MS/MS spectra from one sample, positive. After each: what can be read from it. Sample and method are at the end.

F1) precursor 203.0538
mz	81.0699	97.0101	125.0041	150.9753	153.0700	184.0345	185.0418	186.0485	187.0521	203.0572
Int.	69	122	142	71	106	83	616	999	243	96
[M+H]+ of C12H10OS, probably Diphenylsulfoxide, [O-][S+](c1ccccc1)c1ccccc1. Likely class: Benzene and substituted derivatives. Estimated probability 0.81. Retention time: 5.0 min.
Structure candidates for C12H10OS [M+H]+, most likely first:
0.81 Diphenylsulfoxide, [O-][S+](c1ccccc1)c1ccccc1
0.19 something else
Peak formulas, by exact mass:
97.0101 C5H5S+
153.0700 C12H9+ (H2OS lost)
185.0418 C12H9S+ (H2O lost)
186.0485 C12H10S+•

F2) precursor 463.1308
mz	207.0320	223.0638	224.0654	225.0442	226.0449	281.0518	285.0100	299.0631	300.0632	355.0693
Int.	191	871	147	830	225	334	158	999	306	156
Formula: undetermined. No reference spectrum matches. Retention time: 8.2 min.

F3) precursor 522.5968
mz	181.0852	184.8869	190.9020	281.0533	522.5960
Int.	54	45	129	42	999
Composition C36H76N+; not identified further. Retention time: 10.5 min.

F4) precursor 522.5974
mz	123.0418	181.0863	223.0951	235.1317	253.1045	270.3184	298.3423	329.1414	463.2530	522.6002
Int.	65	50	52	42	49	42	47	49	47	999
Tentative composition C36H76N+. Retention time: 11.9 min.

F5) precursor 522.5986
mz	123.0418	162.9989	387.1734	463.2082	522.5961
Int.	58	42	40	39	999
Composition C36H76N+; not identified further. Retention time: 12.3 min.

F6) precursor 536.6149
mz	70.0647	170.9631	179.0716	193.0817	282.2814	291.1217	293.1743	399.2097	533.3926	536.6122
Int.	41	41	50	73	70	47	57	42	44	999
Tentative composition C37H78N+. This scan alone may not settle the call. Retention time: 12.7 min.

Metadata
Mass spectrometer: maXis
Run type: blank
Method: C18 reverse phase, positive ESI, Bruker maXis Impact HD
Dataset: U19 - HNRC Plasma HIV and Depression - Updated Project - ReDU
